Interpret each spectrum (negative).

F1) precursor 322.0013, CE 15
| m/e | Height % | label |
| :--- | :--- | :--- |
| 145.0617 | 1 |  |
| 242.0439 | 1 | C11H9NNaO4- (loss of SO3) |
| 250.0157 | 1 | C9H9NNaO4S- (loss of C2O3) |
| 264.1075 | 2 |  |
| 278.0108 | 1 | C10H9NNaO5S- (loss of CO2) |
| 322.0006 | 100 | C11H9NNaO7S- (precursor) |
-> Ion C11H9NNaO7S-, likely [M+Na-2H]- of C11H11NO7S; structure open. This ion alone may not settle the call. (p = 0.80).

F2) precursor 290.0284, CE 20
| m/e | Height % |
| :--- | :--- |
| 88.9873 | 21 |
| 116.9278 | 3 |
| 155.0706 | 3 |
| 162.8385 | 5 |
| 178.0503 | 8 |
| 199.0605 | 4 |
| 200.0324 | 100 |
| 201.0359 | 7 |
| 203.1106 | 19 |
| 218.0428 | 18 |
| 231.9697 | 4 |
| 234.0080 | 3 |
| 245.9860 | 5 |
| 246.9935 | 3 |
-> Candidate ion formulas, none certain: C9H12N3O4S2- 0.40.

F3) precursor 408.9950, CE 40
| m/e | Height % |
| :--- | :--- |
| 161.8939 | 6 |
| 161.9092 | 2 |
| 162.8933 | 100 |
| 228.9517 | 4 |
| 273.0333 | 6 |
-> Likely inorganic or metal-containing ion. (p = 0.80).

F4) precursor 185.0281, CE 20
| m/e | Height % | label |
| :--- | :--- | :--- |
| 79.9572 | 2 |  |
| 121.0658 | 2 | C8H9O- (loss of O2S) |
| 123.0815 | 1 |  |
| 141.0920 | 2 |  |
| 185.0278 | 100 | C8H9O3S- (precursor) |
-> Ion C8H9O3S-, likely [M-H]- of C8H10O3S; structure open. (p = 0.86).
Possible structures for C8H10O3S [M-H]- (probability): 4-ethylphenylsulfonic acid, CCc1ccc(S(=O)(=O)O)cc1: 26% | 3,4-dimethylbenzenesulfonic acid, Cc1ccc(S(=O)(=O)O)cc1C: 9% | 2,4-Dimethylbenzenesulfonic acid, Cc1ccc(S(=O)(=O)O)c(C)c1: 9% | none of these: 56%

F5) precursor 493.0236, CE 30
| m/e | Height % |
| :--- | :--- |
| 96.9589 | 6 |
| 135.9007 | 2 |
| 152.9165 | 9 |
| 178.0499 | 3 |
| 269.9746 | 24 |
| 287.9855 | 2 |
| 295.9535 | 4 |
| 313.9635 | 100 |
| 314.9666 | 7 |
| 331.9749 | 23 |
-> Likely inorganic or metal-containing ion. (p = 0.80).

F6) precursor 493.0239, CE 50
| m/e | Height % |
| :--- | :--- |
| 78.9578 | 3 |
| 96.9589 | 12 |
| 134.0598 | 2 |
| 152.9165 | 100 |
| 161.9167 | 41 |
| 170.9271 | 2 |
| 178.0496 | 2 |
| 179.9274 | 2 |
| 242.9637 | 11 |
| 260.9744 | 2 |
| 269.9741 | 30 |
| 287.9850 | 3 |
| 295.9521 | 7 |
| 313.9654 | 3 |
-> Likely inorganic or metal-containing ion. A better scan would help confirm this. (p = 0.78).

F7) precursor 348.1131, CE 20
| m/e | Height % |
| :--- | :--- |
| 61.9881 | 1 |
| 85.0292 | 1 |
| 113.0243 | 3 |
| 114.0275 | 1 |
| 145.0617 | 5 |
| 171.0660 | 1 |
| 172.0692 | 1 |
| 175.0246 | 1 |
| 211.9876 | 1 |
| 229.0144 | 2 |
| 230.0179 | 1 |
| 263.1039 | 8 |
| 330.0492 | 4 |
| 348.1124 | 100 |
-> Tentative composition C14H22NO7S-. A better scan would help confirm this.

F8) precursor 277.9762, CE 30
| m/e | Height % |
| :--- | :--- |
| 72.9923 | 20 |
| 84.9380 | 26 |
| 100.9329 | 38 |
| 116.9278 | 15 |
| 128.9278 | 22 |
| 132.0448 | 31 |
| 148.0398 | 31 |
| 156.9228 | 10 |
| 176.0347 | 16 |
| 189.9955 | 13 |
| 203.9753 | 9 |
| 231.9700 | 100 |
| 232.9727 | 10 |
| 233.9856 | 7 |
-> Likely iron adduct ion: FeC10H8NO5-. (p = 0.63).

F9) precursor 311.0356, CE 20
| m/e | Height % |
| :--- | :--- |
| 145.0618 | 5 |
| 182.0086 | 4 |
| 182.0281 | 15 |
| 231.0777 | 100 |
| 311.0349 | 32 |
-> Candidate ion formulas, none certain: C12H11N2O6S- 0.50. If right, neutral C12H12N2O6S, [M-H]-. If C12H11N2O6S-: assigned ions: 231.0777 C12H11N2O3-, 182.0281 C8H8NO2S-, 182.0086 C7H4NO5-. Precursor loses SO3 to 231.0777.

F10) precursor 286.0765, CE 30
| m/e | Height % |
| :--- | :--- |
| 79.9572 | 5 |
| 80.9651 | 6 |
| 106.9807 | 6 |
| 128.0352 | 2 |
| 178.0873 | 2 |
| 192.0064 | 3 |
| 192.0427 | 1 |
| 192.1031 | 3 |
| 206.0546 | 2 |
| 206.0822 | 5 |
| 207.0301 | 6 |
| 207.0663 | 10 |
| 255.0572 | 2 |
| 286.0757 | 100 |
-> Candidate ion formulas, none certain: C12H16NO5S- 0.77. If right, neutral C12H17NO5S, [M-H]-. If C12H16NO5S-: fragment formulas: 207.0663 C11H11O4-, 207.0301 C10H7O5-, 206.0822 C11H12NO3-, 192.1031 C11H14NO2-, 178.0873 C10H12NO2-, 128.0352 C5H6NO3-, 106.9807 C2H3O3S-, 80.9651 HO3S-.

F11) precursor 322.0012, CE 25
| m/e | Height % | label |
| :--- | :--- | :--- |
| 79.9572 | 5 |  |
| 145.0618 | 5 |  |
| 198.0537 | 3 | C10H9NNaO2- |
| 199.0071 | 6 | C8H7O4S- |
| 213.0228 | 10 | C9H9O4S- |
| 238.9998 | 11 | C8H8NaO5S- (loss of C3HNO2) |
| 242.0436 | 42 | C11H9NNaO4- (loss of SO3) |
| 248.0000 | 14 | C9H7NNaO4S- (loss of C2H2O3) |
| 248.9842 | 6 | C9H6NaO5S- (loss of C2H3NO2) |
| 250.0158 | 11 | C9H9NNaO4S- (loss of C2O3) |
| 250.9998 | 10 | C9H8NaO5S- (loss of C2HNO2) |
| 278.0108 | 13 | C10H9NNaO5S- (loss of CO2) |
| 278.0471 | 3 |  |
| 322.0006 | 100 | C11H9NNaO7S- (precursor) |
-> Ion C11H9NNaO7S-, likely [M+Na-2H]- of C11H11NO7S; structure open. This ion alone may not settle the call. (p = 0.78).

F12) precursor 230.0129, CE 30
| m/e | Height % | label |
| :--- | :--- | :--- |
| 82.0293 | 5 | C4H4NO- |
| 96.0449 | 28 | C5H6NO- |
| 98.9904 | 3 |  |
| 101.0603 | 4 |  |
| 108.0449 | 31 | C6H6NO- |
| 114.0014 | 74 | C4H4NOS- |
| 128.0348 | 3 |  |
| 142.0327 | 100 | C6H8NOS- (loss of C2O4) |
| 142.1232 | 4 |  |
| 143.0362 | 5 |  |
| 150.0556 | 3 |  |
| 186.0226 | 25 | C7H8NO3S- (loss of CO2) |
| 186.1132 | 3 |  |
| 230.0126 | 15 | C8H8NO5S- (precursor) |
-> Tentatively O=C(O)C1CSC2(C(=O)O)CCC(=O)N12 (C8H9NO5S, [M-H]-). (p = 0.54).
Possible structures for C8H9NO5S [M-H]- (probability): O=C(O)C1CSC2(C(=O)O)CCC(=O)N12: 54% | none of these: 46%

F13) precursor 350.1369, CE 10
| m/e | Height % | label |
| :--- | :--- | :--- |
| 315.0990 | 15 | C16H15N2O5- (loss of H2O + NH3) |
| 332.1255 | 82 | C16H18N3O5- (loss of H2O) |
| 350.1355 | 100 | C16H20N3O6- (precursor) |
-> [M-H]- of C16H21N3O6; a weak lead is Asp-Ala-Phe, CC(NC(=O)C(N)CC(=O)O)C(=O)NC(Cc1ccccc1)C(=O)O or something close to it. A better scan would help confirm this. (p = 0.52).
Possible structures for C16H21N3O6 [M-H]- (probability): Asp-Ala-Phe, CC(NC(=O)C(N)CC(=O)O)C(=O)NC(Cc1ccccc1)C(=O)O: 52% | none of these: 48%

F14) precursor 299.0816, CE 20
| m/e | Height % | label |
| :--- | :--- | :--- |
| 124.0072 | 3 |  |
| 127.0512 | 4 |  |
| 145.0618 | 97 | C5H9N2O3- from *NC(CCC(N)=O)C(=O)O |
| 220.0615 | 3 |  |
| 245.0934 | 3 |  |
| 263.1040 | 100 | C13H15N2O4- (loss of HCl) |
-> [M+Cl]- of C13H16N2O4, probably Phenylacetylglutamine, NC(=O)CCC(NC(=O)Cc1ccccc1)C(=O)O. (p = 0.84).
Possible structures for C13H16N2O4 [M+Cl]- (probability): Phenylacetylglutamine, NC(=O)CCC(NC(=O)Cc1ccccc1)C(=O)O: 84% | Phenylacetylisoglutamine, NC(=O)C(CCC(=O)O)NC(=O)Cc1ccccc1: 6% | none of these: 10%

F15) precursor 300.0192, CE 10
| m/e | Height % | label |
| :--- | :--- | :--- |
| 220.0615 | 1 | C11H10NO4- (loss of SO3) |
| 256.0286 | 1 | C10H10NO5S- (loss of CO2) |
| 264.1074 | 2 |  |
| 300.0187 | 100 | C11H10NO7S- (precursor) |
-> Tentative composition C11H10NO7S-. (p = 0.52).
Possible structures for C11H11NO7S [M-H]- (probability): 2-[[2-(4-sulfooxyphenyl)acetyl]amino]prop-2-enoic acid, C=C(NC(=O)Cc1ccc(OS(=O)(=O)O)cc1)C(=O)O: 18% | none of these: 82%

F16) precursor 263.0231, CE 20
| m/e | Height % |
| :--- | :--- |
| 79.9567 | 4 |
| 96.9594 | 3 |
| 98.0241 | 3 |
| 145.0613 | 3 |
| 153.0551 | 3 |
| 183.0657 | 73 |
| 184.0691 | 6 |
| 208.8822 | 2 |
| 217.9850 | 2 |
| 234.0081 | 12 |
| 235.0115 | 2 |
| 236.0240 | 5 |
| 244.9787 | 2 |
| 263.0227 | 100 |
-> Candidate ion formulas, none certain: C9H11O7S- 0.24. Precursor loses SO3 to 183.0657.

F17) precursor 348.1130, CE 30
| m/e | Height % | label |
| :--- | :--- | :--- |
| 85.0292 | 1 | C4H5O2- |
| 113.0242 | 3 | C5H5O3- |
| 114.0275 | 1 |  |
| 124.0072 | 5 | C2H6NO3S- |
| 145.0617 | 11 |  |
| 211.9879 | 2 | C4H6NO7S- |
| 212.9909 | 1 |  |
| 229.0140 | 1 |  |
| 234.0806 | 2 | C9H16NO4S- |
| 263.1036 | 1 |  |
| 304.1225 | 4 | C13H22NO5S- (loss of CO2) |
| 330.0498 | 2 |  |
| 330.1019 | 6 | C14H20NO6S- (loss of H2O) |
| 348.1124 | 100 | C14H22NO7S- (precursor) |
-> Ion C14H22NO7S-, likely [M-H]- of C14H23NO7S; structure open. A better scan would help confirm this. (p = 0.78).

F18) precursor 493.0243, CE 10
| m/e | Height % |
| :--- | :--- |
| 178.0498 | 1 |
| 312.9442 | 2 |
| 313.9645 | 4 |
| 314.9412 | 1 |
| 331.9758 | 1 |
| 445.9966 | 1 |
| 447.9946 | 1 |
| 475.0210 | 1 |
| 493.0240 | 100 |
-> Likely inorganic or metal-containing ion. A better scan would help confirm this. (p = 0.78).

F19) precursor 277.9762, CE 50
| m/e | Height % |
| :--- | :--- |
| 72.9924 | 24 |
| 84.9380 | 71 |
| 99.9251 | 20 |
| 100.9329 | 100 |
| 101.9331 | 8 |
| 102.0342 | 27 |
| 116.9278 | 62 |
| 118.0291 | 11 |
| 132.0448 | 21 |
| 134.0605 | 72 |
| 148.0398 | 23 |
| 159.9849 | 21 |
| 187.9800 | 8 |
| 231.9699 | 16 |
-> Likely inorganic or metal-containing ion. (p = 0.80).

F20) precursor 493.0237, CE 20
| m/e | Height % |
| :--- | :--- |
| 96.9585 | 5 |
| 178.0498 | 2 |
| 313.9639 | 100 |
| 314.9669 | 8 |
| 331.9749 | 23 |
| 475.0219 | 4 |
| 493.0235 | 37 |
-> Likely inorganic or metal-containing ion. (p = 0.80).

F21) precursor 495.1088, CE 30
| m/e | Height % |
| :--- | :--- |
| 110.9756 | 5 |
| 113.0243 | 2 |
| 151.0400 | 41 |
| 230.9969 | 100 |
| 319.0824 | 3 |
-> Candidate ion formulas, none certain: C21H23N2O10S- 0.19.

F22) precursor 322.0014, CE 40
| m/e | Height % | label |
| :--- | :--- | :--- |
| 79.9573 | 57 |  |
| 118.9420 | 29 |  |
| 133.0658 | 20 | C9H9O- |
| 145.0618 | 12 |  |
| 147.0451 | 16 | C9H7O2- |
| 149.0607 | 22 | C9H9O2- |
| 171.0428 | 17 | C9H8NaO2- |
| 174.0561 | 18 | C10H8NO2- |
| 198.0537 | 67 | C10H9NNaO2- |
| 199.0071 | 38 | C8H7O4S- |
| 226.0181 | 21 | C9H8NO4S- (loss of C2HNaO3) |
| 238.9998 | 39 | C8H8NaO5S- (loss of C3HNO2) |
| 242.0437 | 100 | C11H9NNaO4- (loss of SO3) |
| 248.0001 | 18 | C9H7NNaO4S- (loss of C2H2O3) |
-> Ion C11H9NNaO7S-, likely [M+Na-2H]- of C11H11NO7S; structure open. This ion alone may not settle the call. (p = 0.73).

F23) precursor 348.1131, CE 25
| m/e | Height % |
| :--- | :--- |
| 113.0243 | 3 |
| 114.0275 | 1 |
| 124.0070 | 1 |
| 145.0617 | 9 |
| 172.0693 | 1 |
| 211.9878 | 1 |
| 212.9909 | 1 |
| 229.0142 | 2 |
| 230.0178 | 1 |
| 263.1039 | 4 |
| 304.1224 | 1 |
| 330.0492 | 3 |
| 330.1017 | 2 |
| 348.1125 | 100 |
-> Tentative composition C14H22NO7S-. A better scan would help confirm this.

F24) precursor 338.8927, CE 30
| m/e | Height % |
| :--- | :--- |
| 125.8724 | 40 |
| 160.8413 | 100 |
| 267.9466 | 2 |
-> Likely inorganic or metal-containing ion. (p = 0.80).

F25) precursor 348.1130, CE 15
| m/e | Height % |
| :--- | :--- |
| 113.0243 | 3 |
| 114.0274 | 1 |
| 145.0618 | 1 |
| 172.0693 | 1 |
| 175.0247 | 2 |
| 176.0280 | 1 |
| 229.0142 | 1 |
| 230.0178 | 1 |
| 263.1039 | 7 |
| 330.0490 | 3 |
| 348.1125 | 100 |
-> Tentative composition C14H22NO7S-. A better scan would help confirm this.

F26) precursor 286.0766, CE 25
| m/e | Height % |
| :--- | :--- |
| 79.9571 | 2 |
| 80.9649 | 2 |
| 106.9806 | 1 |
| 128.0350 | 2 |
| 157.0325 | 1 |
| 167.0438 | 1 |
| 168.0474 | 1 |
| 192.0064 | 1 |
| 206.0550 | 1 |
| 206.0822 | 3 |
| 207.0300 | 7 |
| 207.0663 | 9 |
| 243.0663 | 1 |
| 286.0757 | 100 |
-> Candidate ion formulas, none certain: C12H16NO5S- 0.80. If right, neutral C12H17NO5S, [M-H]-. If C12H16NO5S-: assigned ions: 207.0663 C11H11O4-, 207.0300 C10H7O5-, 206.0822 C11H12NO3-, 157.0325 C7H9O2S-, 128.0350 C5H6NO3-, 106.9806 C2H3O3S-, 80.9649 HO3S-.

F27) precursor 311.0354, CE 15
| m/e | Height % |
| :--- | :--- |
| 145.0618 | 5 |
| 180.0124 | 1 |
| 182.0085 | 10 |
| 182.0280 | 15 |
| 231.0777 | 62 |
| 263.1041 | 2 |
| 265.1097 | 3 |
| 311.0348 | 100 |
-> Candidate ion formulas, none certain: C12H11N2O6S- 0.60. If right, neutral C12H12N2O6S, [M-H]-. If C12H11N2O6S-: main product ions: 231.0777 C12H11N2O3-, 182.0280 C8H8NO2S-, 182.0085 C7H4NO5-. Precursor loses SO3 to 231.0777.

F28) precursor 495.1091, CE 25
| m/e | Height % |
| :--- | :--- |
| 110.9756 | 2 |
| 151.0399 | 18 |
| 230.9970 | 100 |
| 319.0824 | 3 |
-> Candidate ion formulas, none certain: C21H23N2O10S- 0.16.

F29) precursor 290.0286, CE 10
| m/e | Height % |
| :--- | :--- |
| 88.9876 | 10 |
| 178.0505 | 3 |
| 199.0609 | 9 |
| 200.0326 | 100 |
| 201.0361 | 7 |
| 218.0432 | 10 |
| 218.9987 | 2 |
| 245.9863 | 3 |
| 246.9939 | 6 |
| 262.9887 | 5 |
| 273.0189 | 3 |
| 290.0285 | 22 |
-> Candidate ion formulas, none certain: C9H12N3O4S2- 0.41.

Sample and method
Source given for the study: Homo sapiens
Title: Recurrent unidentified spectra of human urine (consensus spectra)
